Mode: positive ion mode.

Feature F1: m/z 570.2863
71.0873 = 11.4
91.0532 = 39.3 "C7H7+"
95.0888 = 12.2
106.0370 = 39.9
155.0687 = 11.8
183.1173 = 21.9 "C14H15+"
209.1166 = 10.8 "C12H17O3+"
245.1569 = 9.6
385.2744 = 100.0 "C25H37O3+"
513.0876 = 10.6
Call: Ion formula probably C28H45NO9P+. Estimated probability 0.87. Retention 3.0 min.

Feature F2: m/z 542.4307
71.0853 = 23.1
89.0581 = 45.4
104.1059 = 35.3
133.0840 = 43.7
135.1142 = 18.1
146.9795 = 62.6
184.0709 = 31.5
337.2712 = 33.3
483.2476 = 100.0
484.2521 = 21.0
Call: Low-mass fragments fit 104.1059 C5H14NO+, 71.0853 C5H11+. Possible markers: 104.1059 (choline). Retention 3.3 min.

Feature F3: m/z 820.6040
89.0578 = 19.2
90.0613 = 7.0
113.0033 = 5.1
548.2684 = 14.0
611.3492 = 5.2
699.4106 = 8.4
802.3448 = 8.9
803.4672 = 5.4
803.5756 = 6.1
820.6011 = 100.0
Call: Ion formula probably C40H86NO15+. A better scan would help confirm this. Retention 3.3 min.

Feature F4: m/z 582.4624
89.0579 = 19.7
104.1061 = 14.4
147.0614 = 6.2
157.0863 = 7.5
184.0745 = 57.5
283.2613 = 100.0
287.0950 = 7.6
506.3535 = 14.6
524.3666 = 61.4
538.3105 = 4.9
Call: Low-mass fragments fit 157.0863 C8H13O3+, 104.1061 C5H14NO+. Retention 4.1 min.

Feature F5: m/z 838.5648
135.0785 = 9.1
184.0741 = 100.0 "C5H15NO4P+"
236.0994 = 9.9
325.1771 = 6.8 "C14H30O6P+"
461.2327 = 10.2 "C25H36NO5P+•"
513.1388 = 17.7
537.4960 = 6.0
804.5484 = 14.5
820.5411 = 12.8
838.5586 = 10.7 "C46H81NO10P+ (precursor)"
Call: C46H81NO10P+; most likely C46H80NO10P as [M+H]+. No structure assigned. Class: Glycerophospholipids. Estimated probability 0.74. Retention 5.2 min.

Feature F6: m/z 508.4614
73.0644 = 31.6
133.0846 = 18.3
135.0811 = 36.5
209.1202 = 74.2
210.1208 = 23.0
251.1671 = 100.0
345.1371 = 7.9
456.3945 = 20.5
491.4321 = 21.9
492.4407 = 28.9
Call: Losses from the precursor: NH3 to 491.4321. Low-mass fragments fit 135.0811 C9H11O+. Retention 5.3 min.

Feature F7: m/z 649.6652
260.1250 = 6.5
312.3267 = 100.0 "C20H42NO+"
322.3125 = 9.7
338.3421 = 60.2 "C22H44NO+"
339.3461 = 33.7
615.3909 = 6.1
615.5502 = 7.8
Call: Ion formula probably C42H85N2O2+. Class: Fatty Acyls. Estimated probability 0.83. Retention 5.3 min.

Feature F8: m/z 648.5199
93.0710 = 24.4
129.0715 = 13.2
265.1944 = 29.6 "C20H25+"
279.2332 = 10.8 "C18H31O2+"
335.2554 = 100.0
337.2737 = 19.9 "C21H37O3+"
351.2531 = 41.0 "C21H35O4+"
613.4848 = 91.4 "C39H65O5+"
614.4828 = 25.5
631.4977 = 19.8
Call: Ion formula probably C39H70NO6+. A better scan would help confirm this. Estimated probability 0.78. Retention 5.5 min.

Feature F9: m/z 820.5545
184.0732 = 100.0 "C5H15NO4P+"
185.0743 = 7.9
378.2159 = 14.1
394.2168 = 3.5
473.2268 = 3.2
820.5500 = 31.2 "C46H79NO9P+ (precursor)"
Call: C46H79NO9P+; most likely C46H78NO9P as [M+H]+. No structure assigned. Estimated probability 0.78. Retention 5.7 min.

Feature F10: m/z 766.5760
67.0555 = 2.3
145.0990 = 3.2
184.0746 = 25.7 "C12H10NO+"
185.0802 = 2.2
623.5023 = 8.5
624.5089 = 9.2 "C37H71NO4P+"
625.5118 = 100.0
626.5153 = 5.5
Call: Ion formula probably C44H81NO7P+. Estimated probability 0.82. Retention 6.2 min.

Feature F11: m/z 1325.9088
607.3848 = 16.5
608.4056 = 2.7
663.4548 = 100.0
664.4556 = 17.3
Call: Ion formula probably C84H127O8P2+. Another ion of the same compound would help confirm this. Much of the strong signal is not assigned to this ion. Retention 6.6 min.

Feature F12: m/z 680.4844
495.2652 = 2.6
551.3279 = 6.3 "C34H48O4P+"
607.3904 = 14.9 "C38H56O4P+"
608.3961 = 4.8
663.4540 = 100.0 "C42H64O4P+"
664.4571 = 18.0
Call: [M+NH4]+ of C42H63O4P, probably Tris(2,4-di-tert-butylphenyl)phosphate, CC(C)(C)c1ccc(OP(=O)(Oc2ccc(C(C)(C)C)cc2C(C)(C)C)Oc2ccc(C(C)(C)C)cc2C(C)(C)C)c(C(C)(C)C)c1. A better scan would help confirm this. Estimated probability 0.74. Retention 6.6 min.
Structure candidates for C42H63O4P [M+NH4]+, most likely first: Tris(2,4-di-tert-butylphenyl)phosphate, CC(C)(C)c1ccc(OP(=O)(Oc2ccc(C(C)(C)C)cc2C(C)(C)C)Oc2ccc(C(C)(C)C)cc2C(C)(C)C)c(C(C)(C)C)c1, p=74%; other, p=26%

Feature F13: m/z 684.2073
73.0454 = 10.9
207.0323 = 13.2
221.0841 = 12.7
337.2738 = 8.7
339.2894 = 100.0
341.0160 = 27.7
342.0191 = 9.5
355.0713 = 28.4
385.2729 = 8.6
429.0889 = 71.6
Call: Likely siloxane background ion. A better scan would help confirm this. Estimated probability 0.93. Retention 6.6 min.

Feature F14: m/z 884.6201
86.0976 = 5.6
366.1360 = 1.8
569.3517 = 1.3
701.5542 = 0.8
825.5417 = 11.2 "C47H79NaO8P+"
866.7369 = 3.7
884.6133 = 100.0 "C50H88NNaO8P+ (precursor)"
Call: Ion formula probably C50H88NNaO8P+. Estimated probability 0.59. Retention 6.7 min.

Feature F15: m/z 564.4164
69.0711 = 11.6
71.0873 = 31.2
73.0288 = 14.1 "C3H5O2+"
97.0997 = 15.9
105.0001 = 34.0 "C3H5O2S+"
111.1170 = 12.3 "C8H15+"
120.9774 = 100.0 "C3H5OS2+"
174.9886 = 38.0 "C6H7O2S2+"
192.9955 = 21.8
361.1867 = 20.6
Call: Ion formula probably C30H62NO4S2+. Another ion of the same compound would help confirm this. Estimated probability 0.74. Retention 6.7 min.

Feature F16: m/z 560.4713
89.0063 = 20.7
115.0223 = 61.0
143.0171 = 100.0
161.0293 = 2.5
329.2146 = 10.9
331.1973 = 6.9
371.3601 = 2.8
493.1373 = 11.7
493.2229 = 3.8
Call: Ion formula probably C32H66NO4S+. A better scan would help confirm this. Retention 6.8 min.

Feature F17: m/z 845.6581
184.0749 = 4.5 "C12H10NO+"
405.3057 = 2.8 "C22H42N2NaO3+"
662.5921 = 8.2
665.6251 = 5.5 "C46H81O2+"
682.6364 = 3.5
683.6374 = 18.7
786.5730 = 13.6 "C45H82NNaO6P+"
787.5925 = 3.6 "C46H85NaO6P+"
788.6138 = 15.6
845.6498 = 100.0 "C48H91N2NaO6P+ (precursor)"
Call: A weak lead: SM 43:4;O2, C48H91N2O6P, [M+Na]+. Estimated probability 0.56. Retention 6.9 min.

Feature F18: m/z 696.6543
282.2812 = 1.6
311.2957 = 69.1 "C20H39O2+"
312.3006 = 7.0
369.3531 = 2.3
696.6501 = 100.0 "C43H86NO5+ (precursor)"
Call: Ion formula probably C43H86NO5+. Estimated probability 0.85. Retention 7.0 min.

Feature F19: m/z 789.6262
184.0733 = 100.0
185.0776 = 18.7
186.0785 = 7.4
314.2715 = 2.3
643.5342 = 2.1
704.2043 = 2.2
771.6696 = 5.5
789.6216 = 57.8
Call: Probably PC 36:1, C44H86NO8P, as [M+H]+. The selected precursor is its M+1 isotope peak. Estimated probability 0.85. Retention 7.0 min.

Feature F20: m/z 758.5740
86.0949 = 8.4
184.0757 = 100.0 "C12H10NO+"
185.0786 = 8.3
618.5880 = 12.5
758.5718 = 18.5 "C42H81NO8P+ (precursor)"
Call: Probably PC 34:2, C42H80NO8P, as [M+H]+. Estimated probability 0.77. Retention 7.0 min.

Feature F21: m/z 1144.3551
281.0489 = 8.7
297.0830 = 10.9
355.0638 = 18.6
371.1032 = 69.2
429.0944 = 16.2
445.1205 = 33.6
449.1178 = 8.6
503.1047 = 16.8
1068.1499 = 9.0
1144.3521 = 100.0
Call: Likely siloxane background ion. Estimated probability 0.95. Retention 7.1 min.

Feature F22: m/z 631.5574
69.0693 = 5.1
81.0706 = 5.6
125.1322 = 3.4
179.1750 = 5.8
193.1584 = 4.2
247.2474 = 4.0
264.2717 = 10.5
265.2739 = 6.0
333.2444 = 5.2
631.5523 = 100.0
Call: Low-mass fragments fit 125.1322 C9H17+, 81.0706 C6H9+, 69.0693 C5H9+. Retention 7.1 min.

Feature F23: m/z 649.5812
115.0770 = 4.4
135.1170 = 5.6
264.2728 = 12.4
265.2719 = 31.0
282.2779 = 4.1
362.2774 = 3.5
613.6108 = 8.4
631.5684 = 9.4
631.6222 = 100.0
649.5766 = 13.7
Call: Ion formula probably C41H77O5+. Another ion of the same compound would help confirm this. Much of the strong signal is not assigned to this ion. Retention 7.2 min.

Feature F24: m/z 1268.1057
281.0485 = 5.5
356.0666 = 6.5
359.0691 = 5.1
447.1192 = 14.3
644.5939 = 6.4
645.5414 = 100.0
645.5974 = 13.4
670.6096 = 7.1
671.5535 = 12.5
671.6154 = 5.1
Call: Ion formula probably C78H148NaO10+. Another ion of the same compound would help confirm this. Much of the strong signal is not assigned to this ion. Retention 7.2 min.

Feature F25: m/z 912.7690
279.2301 = 12.7 "C18H31O2+"
597.4835 = 18.2 "C39H65O4+"
599.5025 = 80.2 "C39H67O4+"
601.5224 = 10.9 "C39H69O4+"
613.4818 = 27.4 "C39H65O5+"
615.4964 = 100.0 "C39H67O5+"
616.4913 = 9.7 "C38H66NO5+"
617.5175 = 21.1 "C39H69O5+"
641.5171 = 12.7 "C41H69O5+"
895.7348 = 16.0 "C57H99O7+"
Call: Ion formula probably C57H102NO7+. Retention 7.2 min.

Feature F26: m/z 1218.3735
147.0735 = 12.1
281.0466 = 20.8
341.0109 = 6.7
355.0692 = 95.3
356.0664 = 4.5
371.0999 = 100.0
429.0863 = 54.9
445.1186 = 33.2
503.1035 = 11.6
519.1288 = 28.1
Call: Likely siloxane background ion. Estimated probability 0.95. Retention 7.2 min.

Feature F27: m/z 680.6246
164.1523 = 16.1
325.2729 = 28.6 "C20H37O3+"
337.2745 = 14.5 "C21H37O3+"
339.2929 = 18.0 "C24H37N+•"
367.3181 = 15.2 "C23H43O3+"
395.3521 = 46.7 "C25H47O3+"
409.3712 = 21.3
645.5854 = 100.0
646.5805 = 22.3 "C41H76NO4+"
663.5883 = 14.2 "C42H79O5+"
Call: The ion is C42H82NO5+. Class: Glycerolipids. Estimated probability 1.00. Retention 7.3 min.

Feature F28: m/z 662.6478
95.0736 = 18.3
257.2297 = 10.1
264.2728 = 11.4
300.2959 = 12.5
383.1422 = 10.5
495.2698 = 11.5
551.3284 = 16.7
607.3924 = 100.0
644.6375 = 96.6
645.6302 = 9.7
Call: The ion is C43H84NO3+. A better scan would help confirm this. Much of the strong signal is not assigned to this ion. Retention 7.3 min.

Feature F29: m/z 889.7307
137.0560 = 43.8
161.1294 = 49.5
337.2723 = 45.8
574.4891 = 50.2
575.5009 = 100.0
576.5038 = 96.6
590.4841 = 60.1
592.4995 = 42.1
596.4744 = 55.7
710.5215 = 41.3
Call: Unassigned. Retention 7.3 min.

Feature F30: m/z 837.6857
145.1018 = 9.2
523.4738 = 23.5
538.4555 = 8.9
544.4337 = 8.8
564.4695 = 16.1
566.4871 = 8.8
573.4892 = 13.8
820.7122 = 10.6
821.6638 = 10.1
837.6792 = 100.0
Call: Ion formula probably C53H90NO6+. The selected precursor is its M+1 isotope peak. Estimated probability 0.63. Retention 7.4 min.

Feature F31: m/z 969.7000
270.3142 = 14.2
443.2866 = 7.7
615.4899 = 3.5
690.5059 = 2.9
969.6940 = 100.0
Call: Ion formula probably C63H94NaO6+. Another ion of the same compound would help confirm this. Retention 7.4 min.

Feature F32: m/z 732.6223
71.0852 = 11.9 "C5H11+"
85.1013 = 15.9 "C6H13+"
95.0854 = 19.9 "C7H11+"
97.1018 = 6.6 "C7H13+"
102.9856 = 9.8 "C3H3O2S+"
120.9953 = 100.0 "C3H5O3S+"
133.0830 = 19.6
184.0707 = 17.8
193.0163 = 22.8 "C6H9O5S+"
592.5348 = 5.5
Call: Ion formula probably C42H86NO6S+. Estimated probability 0.68. Retention 7.4 min.
Structure candidates for C42H82O6S [M+NH4]+, most likely first: octadecyl 3-(3-octadecoxy-3-oxopropyl)sulfonylpropanoate, CCCCCCCCCCCCCCCCCCOC(=O)CCS(=O)(=O)CCC(=O)OCCCCCCCCCCCCCCCCCC, p=23%; other, p=77%

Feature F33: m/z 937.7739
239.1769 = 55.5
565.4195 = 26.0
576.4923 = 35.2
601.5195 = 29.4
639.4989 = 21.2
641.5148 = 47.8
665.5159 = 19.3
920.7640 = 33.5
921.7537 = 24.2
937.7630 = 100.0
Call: Ion formula probably C59H102NO7+. The selected precursor is its M+1 isotope peak. Estimated probability 0.59. Retention 7.4 min.

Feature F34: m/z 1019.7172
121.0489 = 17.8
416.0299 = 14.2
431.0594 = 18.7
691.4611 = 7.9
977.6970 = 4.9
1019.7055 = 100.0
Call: Ion formula probably C67H96NaO6+. Another ion of the same compound would help confirm this. Retention 7.4 min.

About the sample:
Instrument: 6560 Q-TOF LC/MS
Study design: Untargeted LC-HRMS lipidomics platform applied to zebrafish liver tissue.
This injection: run type: pooled QC
Project: Lipidomics of zebrafish liver tissues
